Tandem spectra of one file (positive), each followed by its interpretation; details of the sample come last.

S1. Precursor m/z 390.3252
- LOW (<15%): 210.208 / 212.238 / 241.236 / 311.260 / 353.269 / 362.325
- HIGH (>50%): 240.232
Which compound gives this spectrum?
Likely formula C21H43NO5 ([M+H]+, ion C21H44NO5+). A better scan would help confirm this. Confidence 0.71. Retention time: 6.0 min.
Chance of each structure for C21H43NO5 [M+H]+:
  CCCCCCCCCCCCN(C=O)CCOCCOCCOCCO (in silico) 14%
  not listed 86%
Peak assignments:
  212.238 = C14H30N+
  240.232 = C15H30NO+
  311.260 = C19H35O3+
  362.325 = C20H44NO4+

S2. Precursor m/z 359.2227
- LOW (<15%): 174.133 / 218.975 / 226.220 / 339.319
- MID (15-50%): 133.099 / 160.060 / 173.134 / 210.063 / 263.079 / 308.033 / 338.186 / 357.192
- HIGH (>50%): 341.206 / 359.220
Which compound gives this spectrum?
The ion is C20H32NaO4+. A better scan would help confirm this. Retention time: 5.5 min.

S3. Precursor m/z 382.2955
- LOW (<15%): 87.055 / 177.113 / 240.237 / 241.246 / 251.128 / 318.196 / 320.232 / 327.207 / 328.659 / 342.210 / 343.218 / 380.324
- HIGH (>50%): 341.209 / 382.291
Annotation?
Best ion formula, uncertain: C20H41NNaO4+. Another ion of the same compound would help confirm this. Retention time: 6.0 min.

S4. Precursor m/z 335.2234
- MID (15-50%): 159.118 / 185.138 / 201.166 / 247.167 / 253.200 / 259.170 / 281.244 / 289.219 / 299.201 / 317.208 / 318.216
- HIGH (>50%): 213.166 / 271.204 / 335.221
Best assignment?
Best ion formula, uncertain: C20H31O4+. Confidence 0.78. Retention time: 5.6 min.
Peak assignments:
  159.118 = C12H15+
  213.166 = C16H21+
  247.167 = C16H23O2+
  259.170 = C17H23O2+
  271.204 = C19H27O+
  289.219 = C19H29O2+
  299.201 = C20H27O2+
  317.208 = C20H29O3+
  335.221 = C20H31O4+ (precursor)

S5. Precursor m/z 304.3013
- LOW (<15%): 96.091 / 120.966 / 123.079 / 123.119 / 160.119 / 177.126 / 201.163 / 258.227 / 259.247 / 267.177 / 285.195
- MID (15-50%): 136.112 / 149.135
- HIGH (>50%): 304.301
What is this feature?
Best ion formula, uncertain: C21H38N+. A better scan would help confirm this. Retention time: 5.4 min.

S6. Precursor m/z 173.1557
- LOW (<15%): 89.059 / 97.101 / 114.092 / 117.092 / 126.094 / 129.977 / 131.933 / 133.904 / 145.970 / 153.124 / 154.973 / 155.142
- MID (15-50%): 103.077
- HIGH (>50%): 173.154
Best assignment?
Likely formula C10H20O2 ([M+H]+, ion C10H21O2+). A better scan would help confirm this. Confidence 0.85. Retention time: 5.5 min.
Chance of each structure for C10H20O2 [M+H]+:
  Capric acid, CCCCCCCCCC(=O)O 35%
  Methyl nonanoate, CCCCCCCCC(=O)OC 19%
  2-methyl-3-(2-methylbutyl)-1,4-dioxane, CCC(C)CC1OCCOC1C 3%
  not listed 43%
Peak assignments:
  97.101 = C7H13+
  103.077 = C5H11O2+
  117.092 = C6H13O2+
  155.142 = C10H19O+
  173.154 = C10H21O2+ (precursor)

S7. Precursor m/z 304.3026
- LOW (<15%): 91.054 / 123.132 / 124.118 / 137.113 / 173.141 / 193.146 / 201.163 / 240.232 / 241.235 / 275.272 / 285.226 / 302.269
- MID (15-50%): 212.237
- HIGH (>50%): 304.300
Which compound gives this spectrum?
[M]+ of C21H38N; a weak lead is Benzododecinium, CCCCCCCCCCCC[N+](C)(C)Cc1ccccc1 or something close to it. Retention time: 6.0 min.

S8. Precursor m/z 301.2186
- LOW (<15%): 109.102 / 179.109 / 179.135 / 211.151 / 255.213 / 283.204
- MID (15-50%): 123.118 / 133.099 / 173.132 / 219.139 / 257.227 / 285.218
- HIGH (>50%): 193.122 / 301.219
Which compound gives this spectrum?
Best ion formula, uncertain: C20H29O2+. Confidence 0.84. Retention time: 5.9 min.
Peak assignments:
  109.102 = C8H13+
  123.118 = C9H15+
  133.099 = C10H13+
  173.132 = C13H17+
  193.122 = C12H17O2+
  219.139 = C14H19O2+
  255.213 = C19H27+
  257.227 = C19H29+
  283.204 = C20H27O+
  301.219 = C20H29O2+ (precursor)

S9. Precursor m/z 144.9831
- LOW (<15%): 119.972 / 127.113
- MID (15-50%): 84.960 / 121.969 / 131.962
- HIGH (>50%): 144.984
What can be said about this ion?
Best ion formula, uncertain: C5H2N2NaS+. A better scan would help confirm this. Retention time: 5.8 min.

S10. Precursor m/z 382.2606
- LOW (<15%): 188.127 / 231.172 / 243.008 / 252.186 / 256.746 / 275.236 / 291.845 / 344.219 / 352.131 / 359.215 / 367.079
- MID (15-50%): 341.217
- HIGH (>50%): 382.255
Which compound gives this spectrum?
Best ion formula, uncertain: C19H37NNaO5+. Another ion of the same compound would help confirm this. Retention time: 5.7 min.

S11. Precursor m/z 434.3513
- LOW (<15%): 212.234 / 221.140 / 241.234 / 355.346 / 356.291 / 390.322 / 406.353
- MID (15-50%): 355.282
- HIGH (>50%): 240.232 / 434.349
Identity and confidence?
Likely formula C23H47NO6 ([M+H]+, ion C23H48NO6+). A better scan would help confirm this. Confidence 0.71. Retention time: 6.0 min.
Chance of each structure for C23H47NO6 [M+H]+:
  CCCCCCCCCCCCN(C=O)CCOCCOCCOCCOCCO (in silico) 15%
  not listed 85%
Peak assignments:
  240.232 = C15H30NO+
  355.282 = C21H39O4+
  390.322 = C21H44NO5+
  434.349 = C23H48NO6+ (precursor)

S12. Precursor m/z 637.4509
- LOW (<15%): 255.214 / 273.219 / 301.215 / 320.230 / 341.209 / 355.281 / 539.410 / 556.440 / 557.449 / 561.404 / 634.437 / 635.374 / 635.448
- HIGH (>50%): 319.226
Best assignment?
Best ion formula, uncertain: C40H61O6+. Confidence 0.80. Retention time: 6.0 min.
Peak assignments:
  319.226 = C20H31O3+
  341.209 = C22H29O3+

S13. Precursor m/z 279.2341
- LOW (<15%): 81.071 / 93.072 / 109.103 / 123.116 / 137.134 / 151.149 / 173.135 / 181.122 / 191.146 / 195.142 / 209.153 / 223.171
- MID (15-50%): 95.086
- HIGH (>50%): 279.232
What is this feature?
The ion is C18H31O2+. Confidence 1.00. Retention time: 6.0 min.
Peak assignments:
  81.071 = C6H9+
  95.086 = C7H11+
  109.103 = C8H13+
  123.116 = C9H15+
  151.149 = C11H19+
  181.122 = C11H17O2+
  209.153 = C13H21O2+
  223.171 = C14H23O2+
  279.232 = C18H31O2+ (precursor)

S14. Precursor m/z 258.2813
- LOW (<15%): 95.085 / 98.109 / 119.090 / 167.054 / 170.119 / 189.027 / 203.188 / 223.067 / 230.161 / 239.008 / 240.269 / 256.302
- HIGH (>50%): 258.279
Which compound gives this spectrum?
Best ion formula, uncertain: C16H36NO+. A better scan would help confirm this. Retention time: 5.8 min.

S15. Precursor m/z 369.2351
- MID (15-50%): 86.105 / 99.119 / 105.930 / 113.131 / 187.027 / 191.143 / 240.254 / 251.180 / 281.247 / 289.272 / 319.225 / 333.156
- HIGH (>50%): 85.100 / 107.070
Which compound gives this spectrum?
By mass alone: 113.131 C8H17+, 107.070 C4H11O3+, 85.100 C6H13+. No formula scored well. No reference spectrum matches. Retention time: 6.0 min.

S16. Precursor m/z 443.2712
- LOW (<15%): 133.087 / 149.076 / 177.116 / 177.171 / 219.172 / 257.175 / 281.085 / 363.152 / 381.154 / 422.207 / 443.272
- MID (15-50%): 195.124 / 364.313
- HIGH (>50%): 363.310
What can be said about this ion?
Best ion formula, uncertain: C20H43O8S+. A better scan would help confirm this. Confidence 0.72. Retention time: 5.8 min.
Chance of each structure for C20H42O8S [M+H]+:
  CCCCCCCCCCCCOCCOCCOCCOCCOS(=O)(=O)O 36%
  not listed 64%
Peak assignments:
  133.087 = C6H13O3+
  195.124 = C8H19O5+
  219.172 = C15H23O+
  363.310 = C20H43O5+

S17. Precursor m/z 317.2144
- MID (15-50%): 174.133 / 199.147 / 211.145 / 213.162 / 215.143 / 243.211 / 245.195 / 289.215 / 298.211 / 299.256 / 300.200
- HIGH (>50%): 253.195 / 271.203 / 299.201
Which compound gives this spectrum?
Likely formula C20H28O3 ([M+H]+, ion C20H29O3+). A better scan would help confirm this. Confidence 0.75. Retention time: 5.6 min.
Peak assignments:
  199.147 = C15H19+
  213.162 = C16H21+
  215.143 = C15H19O+
  243.211 = C18H27+
  253.195 = C19H25+
  271.203 = C19H27O+
  289.215 = C19H29O2+
  299.201 = C20H27O2+

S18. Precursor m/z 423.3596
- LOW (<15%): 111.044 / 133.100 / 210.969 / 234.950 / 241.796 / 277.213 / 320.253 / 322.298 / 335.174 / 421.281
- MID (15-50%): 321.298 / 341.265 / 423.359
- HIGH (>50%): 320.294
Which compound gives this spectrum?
[M+H]+ of C25H46N2O3; a weak lead is CCCCCC=CCC=CCCCCCCCC(=O)NCCC[N+](C)(C)CC(=O)[O-] or something close to it. A better scan would help confirm this. Confidence 0.60. Retention time: 5.7 min.
Chance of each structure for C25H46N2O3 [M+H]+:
  CCCCCC=CCC=CCCCCCCCC(=O)NCCC[N+](C)(C)CC(=O)[O-] 60%
  not listed 40%
Peak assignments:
  111.044 = C6H7O2+
  133.100 = C10H13+
  277.213 = C18H29O2+
  320.294 = C21H38NO+
  423.359 = C25H47N2O3+ (precursor)

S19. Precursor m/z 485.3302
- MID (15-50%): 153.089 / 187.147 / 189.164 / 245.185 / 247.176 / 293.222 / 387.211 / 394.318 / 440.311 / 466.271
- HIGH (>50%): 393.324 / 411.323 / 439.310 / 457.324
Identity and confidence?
The ion is C30H45O5+. A better scan would help confirm this. Much of the strong signal is not assigned to this ion. Retention time: 5.5 min.

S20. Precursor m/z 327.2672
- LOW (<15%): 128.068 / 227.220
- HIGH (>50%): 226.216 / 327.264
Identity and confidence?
Likely formula C18H34N2O3 ([M+H]+, ion C18H35N2O3+). Confidence 0.85. Retention time: 5.5 min.
Peak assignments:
  226.216 = C14H28NO+
  327.264 = C18H35N2O3+ (precursor)

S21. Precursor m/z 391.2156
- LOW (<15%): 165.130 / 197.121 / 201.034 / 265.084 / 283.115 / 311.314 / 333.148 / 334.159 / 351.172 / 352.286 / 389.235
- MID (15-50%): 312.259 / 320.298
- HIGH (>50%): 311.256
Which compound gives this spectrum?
Best ion formula, uncertain: C17H36NaO6S+. A better scan would help confirm this. Confidence 0.69. Retention time: 5.9 min.
Chance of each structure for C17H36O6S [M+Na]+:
  2-(2-tridecoxyethoxy)ethyl hydrogen sulfate, CCCCCCCCCCCCCOCCOCCOS(=O)(=O)O 26%
  not listed 74%
Peak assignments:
  311.256 = C17H36NaO3+

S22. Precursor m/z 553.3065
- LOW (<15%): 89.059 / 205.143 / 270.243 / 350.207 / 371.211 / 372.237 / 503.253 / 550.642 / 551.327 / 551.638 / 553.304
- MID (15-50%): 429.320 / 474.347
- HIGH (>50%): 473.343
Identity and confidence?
[M+Na]+ of C24H50O10S; a weak lead is CCCCCCCCCCCCOCCOCCOCCOCCOCCOCCOS(=O)(=O)O or something close to it. Class: Organic sulfuric acids and derivatives. A better scan would help confirm this. Confidence 0.56. Retention time: 5.9 min.
Chance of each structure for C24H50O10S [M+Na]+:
  CCCCCCCCCCCCOCCOCCOCCOCCOCCOCCOS(=O)(=O)O 56%
  not listed 44%
Peak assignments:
  89.059 = C4H9O2+
  429.320 = C22H46NaO6+
  473.343 = C24H50NaO7+
  553.304 = C24H50NaO10S+ (precursor)

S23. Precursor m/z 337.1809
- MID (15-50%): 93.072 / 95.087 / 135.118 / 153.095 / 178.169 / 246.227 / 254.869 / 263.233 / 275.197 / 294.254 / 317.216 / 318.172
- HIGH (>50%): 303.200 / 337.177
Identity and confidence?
Best ion formula, uncertain: C20H26NaO3+. Another ion of the same compound would help confirm this. Retention time: 5.7 min.

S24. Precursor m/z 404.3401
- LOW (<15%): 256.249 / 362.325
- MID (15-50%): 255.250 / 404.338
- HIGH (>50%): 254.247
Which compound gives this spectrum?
Likely formula C22H45NO5 ([M+H]+, ion C22H46NO5+). A better scan would help confirm this. Confidence 0.81. Retention time: 6.1 min.
Chance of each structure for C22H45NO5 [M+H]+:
  CCCCCCCCCCCCCC(=O)NCCOCCOCCOCCO (in silico) 17%
  not listed 83%
Peak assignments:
  254.247 = C16H32NO+
  404.338 = C22H46NO5+ (precursor)

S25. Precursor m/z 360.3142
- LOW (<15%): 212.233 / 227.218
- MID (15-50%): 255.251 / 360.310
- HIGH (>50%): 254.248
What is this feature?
Likely formula C20H41NO4 ([M+H]+, ion C20H42NO4+). A better scan would help confirm this. Confidence 0.74. Retention time: 6.1 min.
Chance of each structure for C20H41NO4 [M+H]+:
  CCCCCCCCCCCCCC(=O)NCCOCCOCCO (in silico) 12%
  not listed 88%
Peak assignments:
  254.248 = C16H32NO+
  360.310 = C20H42NO4+ (precursor)

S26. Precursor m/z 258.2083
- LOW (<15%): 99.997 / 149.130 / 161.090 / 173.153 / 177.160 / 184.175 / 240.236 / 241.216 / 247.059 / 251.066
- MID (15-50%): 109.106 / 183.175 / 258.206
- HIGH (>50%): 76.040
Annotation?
Likely formula C14H27NO3 ([M+H]+, ion C14H28NO3+). Confidence 0.70. Retention time: 5.5 min.
Peak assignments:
  76.040 = C2H6NO2+
  173.153 = C10H21O2+
  183.175 = C12H23O+
  258.206 = C14H28NO3+ (precursor)

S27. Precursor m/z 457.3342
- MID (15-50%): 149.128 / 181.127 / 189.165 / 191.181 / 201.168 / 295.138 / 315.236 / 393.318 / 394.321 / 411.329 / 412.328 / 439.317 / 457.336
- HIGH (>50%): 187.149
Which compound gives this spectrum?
Best ion formula, uncertain: C29H45O4+. Confidence 0.56. Retention time: 5.5 min.
Peak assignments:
  187.149 = C14H19+
  189.165 = C14H21+
  191.181 = C14H23+
  393.318 = C28H41O+
  411.329 = C28H43O2+
  439.317 = C29H43O3+
  457.336 = C29H45O4+ (precursor)

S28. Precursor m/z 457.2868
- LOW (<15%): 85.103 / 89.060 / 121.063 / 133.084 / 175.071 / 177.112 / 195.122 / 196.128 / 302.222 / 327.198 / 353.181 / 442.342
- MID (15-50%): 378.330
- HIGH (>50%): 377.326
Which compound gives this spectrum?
[M+H]+ of C21H44O8S; a weak lead is CCCCCCCCCCCCCOCCOCCOCCOCCOS(=O)(=O)O or something close to it. Class: Organic sulfuric acids and derivatives. Confidence 0.61. Retention time: 6.1 min.
Chance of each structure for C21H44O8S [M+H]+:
  CCCCCCCCCCCCCOCCOCCOCCOCCOS(=O)(=O)O 61%
  not listed 39%
Peak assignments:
  177.112 = C8H17O4+
  377.326 = C21H45O5+

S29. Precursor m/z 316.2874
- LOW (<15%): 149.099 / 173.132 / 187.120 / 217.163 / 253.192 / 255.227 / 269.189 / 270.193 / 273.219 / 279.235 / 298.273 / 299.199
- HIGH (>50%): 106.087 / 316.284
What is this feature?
Best ion formula, uncertain: C18H38NO3+. Confidence 0.57. Retention time: 6.0 min.
Chance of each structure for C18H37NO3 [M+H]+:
  N,N-bis(2-hydroxyethyl)tetradecanamide, CCCCCCCCCCCCCC(=O)N(CCO)CCO 22%
  not listed 78%
Peak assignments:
  106.087 = C4H12NO2+
  173.132 = C13H17+
  298.273 = C18H36NO2+
  316.284 = C18H38NO3+ (precursor)

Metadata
Organism or sample type: Homo sapiens
Instrument: maXis
Study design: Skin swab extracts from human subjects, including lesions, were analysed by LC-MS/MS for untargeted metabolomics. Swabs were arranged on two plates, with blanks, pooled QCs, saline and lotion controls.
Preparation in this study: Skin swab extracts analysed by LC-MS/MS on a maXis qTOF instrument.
Material: skin swab extract
Study: skin swabs
Accession: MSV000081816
